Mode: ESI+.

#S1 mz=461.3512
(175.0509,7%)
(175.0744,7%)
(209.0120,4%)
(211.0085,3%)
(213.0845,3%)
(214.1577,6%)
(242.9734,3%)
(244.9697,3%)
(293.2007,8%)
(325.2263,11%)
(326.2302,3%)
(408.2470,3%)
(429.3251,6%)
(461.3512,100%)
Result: Mass differences fit CH4O to 429.3251. Retention time: 12.2 min.

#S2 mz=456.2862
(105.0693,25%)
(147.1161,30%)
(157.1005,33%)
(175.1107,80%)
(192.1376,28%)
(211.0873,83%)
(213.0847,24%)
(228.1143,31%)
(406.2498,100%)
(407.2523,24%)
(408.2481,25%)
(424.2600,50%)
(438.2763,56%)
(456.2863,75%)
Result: Ion formula probably C25H43ClNO4+. Retention time: 12.2 min.
Peak assignments: 105.0693 C8H9+; 147.1161 C11H15+; 157.1005 C12H13+; 175.1107 C12H15O+; 192.1376 C12H18NO+; 211.0873 C12H16ClO+; 228.1143 C12H19ClNO+; 406.2498 C24H37ClNO2+ (CH6O2 lost); 424.2600 C24H39ClNO3+ (CH4O lost); 438.2763 C25H41ClNO3+ (H2O lost); 456.2863 C25H43ClNO4+ (precursor)

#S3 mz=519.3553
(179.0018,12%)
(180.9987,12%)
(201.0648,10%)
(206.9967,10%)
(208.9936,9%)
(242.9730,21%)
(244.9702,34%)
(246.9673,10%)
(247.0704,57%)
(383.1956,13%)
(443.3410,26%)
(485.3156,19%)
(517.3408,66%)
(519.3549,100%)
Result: No annotation. Retention time: 12.3 min.

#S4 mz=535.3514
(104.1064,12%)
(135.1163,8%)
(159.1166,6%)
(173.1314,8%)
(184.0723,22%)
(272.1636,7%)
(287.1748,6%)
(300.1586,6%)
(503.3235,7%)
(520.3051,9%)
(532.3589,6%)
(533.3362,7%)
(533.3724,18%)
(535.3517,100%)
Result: Mass differences fit CH4O to 503.3235. Low-mass fragments fit 173.1314 C13H17+, 159.1166 C12H15+, 104.1064 C5H14NO+. Retention time: 12.7 min.

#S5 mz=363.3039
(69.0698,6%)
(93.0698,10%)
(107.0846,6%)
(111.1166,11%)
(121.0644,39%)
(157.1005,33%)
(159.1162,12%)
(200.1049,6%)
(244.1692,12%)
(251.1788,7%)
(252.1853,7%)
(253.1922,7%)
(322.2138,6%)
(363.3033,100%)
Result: Ion formula probably C27H39+. Retention time: 12.7 min.
Peak assignments: 69.0698 C5H9+; 93.0698 C7H9+; 107.0846 C8H11+; 111.1166 C8H15+; 157.1005 C12H13+; 159.1162 C12H15+; 251.1788 C19H23+ (C8H16 lost); 363.3033 C27H39+ (precursor)

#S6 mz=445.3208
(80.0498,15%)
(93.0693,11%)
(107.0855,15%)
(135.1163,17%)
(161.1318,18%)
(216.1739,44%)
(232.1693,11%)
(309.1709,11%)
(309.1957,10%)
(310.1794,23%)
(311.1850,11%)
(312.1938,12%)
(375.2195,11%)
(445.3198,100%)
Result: Ion C30H41N2O+, likely [M+H]+ of C30H40N2O; structure open. Retention time: 13.2 min.
Peak assignments: 80.0498 C5H6N+; 93.0693 C7H9+; 107.0855 C8H11+; 161.1318 C12H17+; 216.1739 C15H22N+; 232.1693 C15H22NO+; 309.1957 C20H25N2O+ (C10H16 lost); 445.3198 C30H41N2O+ (precursor)

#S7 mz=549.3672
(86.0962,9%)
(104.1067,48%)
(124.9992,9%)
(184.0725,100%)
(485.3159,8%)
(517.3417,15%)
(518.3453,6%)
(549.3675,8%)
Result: Mass differences fit CH4O to 517.3417. Low-mass fragments fit 104.1067 C5H14NO+, 86.0962 C5H12N+. Retention time: 13.3 min.

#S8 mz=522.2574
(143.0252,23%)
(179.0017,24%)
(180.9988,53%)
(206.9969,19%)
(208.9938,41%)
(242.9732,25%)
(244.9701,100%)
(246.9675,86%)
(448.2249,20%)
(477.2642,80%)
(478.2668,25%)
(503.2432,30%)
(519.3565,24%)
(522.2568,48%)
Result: Ion formula probably C32H33N4O3+. The selected precursor is its M+1 isotope peak. Retention time: 13.5 min.

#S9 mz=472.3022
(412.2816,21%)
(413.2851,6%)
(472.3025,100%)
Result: Ion C26H43NNaO5+, likely [M+Na]+ of C26H43NO5; structure open. Retention time: 14.0 min.
Peak assignments: 412.2816 C24H39NNaO3+ (C2H4O2 lost); 472.3025 C26H43NNaO5+ (precursor)

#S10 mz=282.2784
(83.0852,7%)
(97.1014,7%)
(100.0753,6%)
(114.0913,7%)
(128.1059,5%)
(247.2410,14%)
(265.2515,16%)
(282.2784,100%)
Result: Tentatively the lipid FA 18:1 amide (C18H35NO, [M+H]+). Retention time: 14.0 min.
Peak assignments: 83.0852 C6H11+ (C12H25NO lost); 97.1014 C7H13+ (C11H23NO lost); 100.0753 C5H10NO+ (C13H26 lost); 114.0913 C6H12NO+ (C12H24 lost); 128.1059 C7H14NO+ (C11H22 lost); 247.2410 C18H31+ (H2O + NH3 lost); 265.2515 C18H33O+ (NH3 lost); 282.2784 C18H36NO+ (precursor)

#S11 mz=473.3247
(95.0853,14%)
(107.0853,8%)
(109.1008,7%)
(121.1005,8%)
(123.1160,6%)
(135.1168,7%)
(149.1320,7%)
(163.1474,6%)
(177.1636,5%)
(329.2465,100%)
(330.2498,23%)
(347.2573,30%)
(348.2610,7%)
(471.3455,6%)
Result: Ion C29H45O5+, likely [M+H]+ of C29H44O5; structure open. Likely class: Prenol lipids. Retention time: 14.3 min.
Peak assignments: 95.0853 C7H11+; 107.0853 C8H11+; 109.1008 C8H13+; 123.1160 C9H15+; 149.1320 C11H17+; 163.1474 C12H19+; 177.1636 C13H21+; 329.2465 C22H33O2+ (C7H12O3 lost); 347.2573 C22H35O3+ (C7H10O2 lost)

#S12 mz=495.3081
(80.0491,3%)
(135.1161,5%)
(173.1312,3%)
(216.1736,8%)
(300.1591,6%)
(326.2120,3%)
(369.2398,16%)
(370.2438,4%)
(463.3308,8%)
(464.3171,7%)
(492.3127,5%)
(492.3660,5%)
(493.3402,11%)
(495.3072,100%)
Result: Ion formula probably C29H44NaO5+. Another ion of the same compound would help confirm this. Retention time: 14.3 min.

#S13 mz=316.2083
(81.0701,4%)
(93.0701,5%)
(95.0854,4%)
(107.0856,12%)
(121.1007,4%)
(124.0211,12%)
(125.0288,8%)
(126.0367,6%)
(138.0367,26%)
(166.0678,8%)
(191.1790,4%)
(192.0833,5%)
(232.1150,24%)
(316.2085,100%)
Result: Ion formula probably C20H30NS+. Retention time: 14.7 min.
Peak assignments: 81.0701 C6H9+; 93.0701 C7H9+; 95.0854 C7H11+; 107.0856 C8H11+; 124.0211 C6H6NS+ (C14H24 lost); 125.0288 C6H7NS+•; 126.0367 C6H8NS+ (C14H22 lost); 138.0367 C7H8NS+ (C13H22 lost); 166.0678 C9H12NS+ (C11H18 lost); 191.1790 C14H23+ (C6H7NS lost); 192.0833 C11H14NS+ (C9H16 lost); 232.1150 C14H18NS+ (C6H12 lost); 316.2085 C20H30NS+ (precursor)

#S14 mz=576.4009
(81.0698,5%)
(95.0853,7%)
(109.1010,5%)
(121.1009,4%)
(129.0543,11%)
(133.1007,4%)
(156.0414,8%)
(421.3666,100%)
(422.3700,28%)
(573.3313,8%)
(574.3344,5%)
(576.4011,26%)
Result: Ion formula probably C30H59NO7P+. Retention time: 14.7 min.
Peak assignments: 81.0698 C6H9+; 95.0853 C7H11+; 109.1010 C8H13+; 129.0543 C6H9O3+; 133.1007 C10H13+; 156.0414 C3H11NO4P+; 421.3666 C27H49O3+ (C3H10NO4P lost); 576.4011 C30H59NO7P+ (precursor)

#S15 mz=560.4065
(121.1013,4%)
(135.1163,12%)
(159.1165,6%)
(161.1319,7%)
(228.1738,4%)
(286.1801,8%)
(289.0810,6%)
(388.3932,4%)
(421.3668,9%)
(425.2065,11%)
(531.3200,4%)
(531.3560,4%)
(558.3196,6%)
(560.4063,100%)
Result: Low-mass fragments fit 161.1319 C12H17+, 159.1165 C12H15+. Retention time: 14.9 min.

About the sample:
Organism: Dysidea (sponge)
Study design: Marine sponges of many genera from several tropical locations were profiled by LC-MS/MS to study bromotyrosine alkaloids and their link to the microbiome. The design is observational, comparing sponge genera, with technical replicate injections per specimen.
Sample: method: C18 reversed phase, positive ESI, Bruker ImpactII Qq-TOF; material: frozen sponge tissue; setting: Solomon Islands; extract: dichloromethane-methanol (1:1)
Study: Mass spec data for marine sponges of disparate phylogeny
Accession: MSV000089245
